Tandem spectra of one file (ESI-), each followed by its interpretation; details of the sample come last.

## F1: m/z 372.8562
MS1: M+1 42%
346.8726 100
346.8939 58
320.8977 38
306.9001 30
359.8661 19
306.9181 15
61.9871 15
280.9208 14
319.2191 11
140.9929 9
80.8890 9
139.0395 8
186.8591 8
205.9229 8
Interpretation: Likely inorganic or metal-containing ion. Confidence 0.65. Eluted at 14.1 min. Energy setting: 35.

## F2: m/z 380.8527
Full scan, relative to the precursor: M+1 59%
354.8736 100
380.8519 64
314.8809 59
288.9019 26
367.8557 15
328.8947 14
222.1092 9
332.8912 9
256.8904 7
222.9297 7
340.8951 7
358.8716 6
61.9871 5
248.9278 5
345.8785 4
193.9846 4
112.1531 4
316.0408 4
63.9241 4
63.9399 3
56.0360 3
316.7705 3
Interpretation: Likely inorganic or metal-containing ion. Confidence 0.80. Eluted at 14.3 min. Energy setting: 35.

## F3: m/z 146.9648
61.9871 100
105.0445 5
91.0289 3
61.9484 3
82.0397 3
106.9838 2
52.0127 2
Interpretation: Likely inorganic or metal-containing ion. Confidence 0.65. Eluted at 14.3 min. Energy setting: 35.

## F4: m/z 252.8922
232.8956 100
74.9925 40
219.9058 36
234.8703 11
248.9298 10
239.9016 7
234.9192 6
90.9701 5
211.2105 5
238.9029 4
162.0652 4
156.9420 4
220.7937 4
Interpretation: Likely inorganic or metal-containing ion. Confidence 0.80. Eluted at 14.3 min. Energy setting: 35.

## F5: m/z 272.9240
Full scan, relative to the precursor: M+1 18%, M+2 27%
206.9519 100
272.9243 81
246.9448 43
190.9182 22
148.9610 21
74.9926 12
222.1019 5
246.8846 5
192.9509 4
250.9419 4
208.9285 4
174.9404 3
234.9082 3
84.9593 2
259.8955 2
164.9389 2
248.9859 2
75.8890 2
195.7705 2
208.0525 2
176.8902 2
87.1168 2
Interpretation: Likely inorganic or metal-containing ion. Confidence 0.80. Eluted at 14.4 min. Energy setting: 35.

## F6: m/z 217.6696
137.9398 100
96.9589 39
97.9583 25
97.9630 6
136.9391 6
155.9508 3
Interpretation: Likely inorganic or metal-containing ion. Confidence 0.65. Eluted at 14.6 min. Energy setting: 35.

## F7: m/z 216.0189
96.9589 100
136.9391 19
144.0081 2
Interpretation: Likely inorganic or metal-containing ion. Confidence 0.65. The spectrum may be mixed. Eluted at 14.7 min. Energy setting: 35.

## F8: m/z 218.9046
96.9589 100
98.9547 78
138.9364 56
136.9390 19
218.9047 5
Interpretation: Likely inorganic or metal-containing ion. Confidence 0.65. The spectrum may be mixed. Eluted at 14.7 min. Energy setting: 35.

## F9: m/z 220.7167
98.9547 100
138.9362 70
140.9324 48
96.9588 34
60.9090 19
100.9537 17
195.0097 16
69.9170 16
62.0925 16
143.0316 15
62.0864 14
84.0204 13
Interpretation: Likely inorganic or metal-containing ion. Confidence 0.65. The spectrum may be mixed. Eluted at 14.8 min. Energy setting: 35.

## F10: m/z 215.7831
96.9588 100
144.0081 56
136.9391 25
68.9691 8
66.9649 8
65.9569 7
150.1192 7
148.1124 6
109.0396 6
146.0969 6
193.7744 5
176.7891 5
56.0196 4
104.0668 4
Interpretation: Likely inorganic or metal-containing ion. Confidence 0.80. Eluted at 15.0 min. Energy setting: 35.

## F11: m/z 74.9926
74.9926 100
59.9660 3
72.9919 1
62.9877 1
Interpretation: Likely inorganic or metal-containing ion. Confidence 0.80. Eluted at 15.0 min. Energy setting: 35.

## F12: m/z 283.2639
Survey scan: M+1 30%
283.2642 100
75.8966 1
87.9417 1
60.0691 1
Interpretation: The ion is C18H35O2-. Eluted at 15.0 min. Energy setting: 35.

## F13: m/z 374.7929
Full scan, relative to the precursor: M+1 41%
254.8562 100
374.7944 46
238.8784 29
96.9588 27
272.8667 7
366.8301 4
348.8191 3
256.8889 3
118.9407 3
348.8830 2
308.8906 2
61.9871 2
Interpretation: Likely inorganic or metal-containing ion. Confidence 0.65. Eluted at 15.3 min. Energy setting: 35.

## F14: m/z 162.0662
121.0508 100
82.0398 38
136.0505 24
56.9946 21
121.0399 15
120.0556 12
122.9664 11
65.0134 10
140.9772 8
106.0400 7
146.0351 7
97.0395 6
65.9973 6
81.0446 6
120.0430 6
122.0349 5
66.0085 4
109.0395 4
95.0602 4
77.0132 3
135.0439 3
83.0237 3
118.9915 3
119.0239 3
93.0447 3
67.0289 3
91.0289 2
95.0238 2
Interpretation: Precursor loses C2H2O to 120.0556. Fragments with one fitting formula: 121.0508 C4H9O4-. Formula: undetermined. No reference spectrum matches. Eluted at 15.5 min. Energy setting: 35.

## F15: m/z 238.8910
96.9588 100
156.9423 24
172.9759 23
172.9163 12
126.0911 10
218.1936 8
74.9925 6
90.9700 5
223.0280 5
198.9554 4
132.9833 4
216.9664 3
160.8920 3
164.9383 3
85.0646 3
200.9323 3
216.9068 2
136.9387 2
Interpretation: Likely inorganic or metal-containing ion. Confidence 0.80. The spectrum may be mixed. Eluted at 15.7 min. Energy setting: 35.

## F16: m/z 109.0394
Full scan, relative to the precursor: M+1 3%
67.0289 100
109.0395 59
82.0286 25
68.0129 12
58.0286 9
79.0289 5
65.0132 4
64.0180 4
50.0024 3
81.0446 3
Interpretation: Precursor loses HCN to 82.0286, C2H2O to 67.0289. Formula: undetermined. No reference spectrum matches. Eluted at 15.8 min. Energy setting: 35.

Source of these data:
Mass spectrometer: Q Exactive
Run details: run type: blank; method: HILIC negative mode DDA
Project: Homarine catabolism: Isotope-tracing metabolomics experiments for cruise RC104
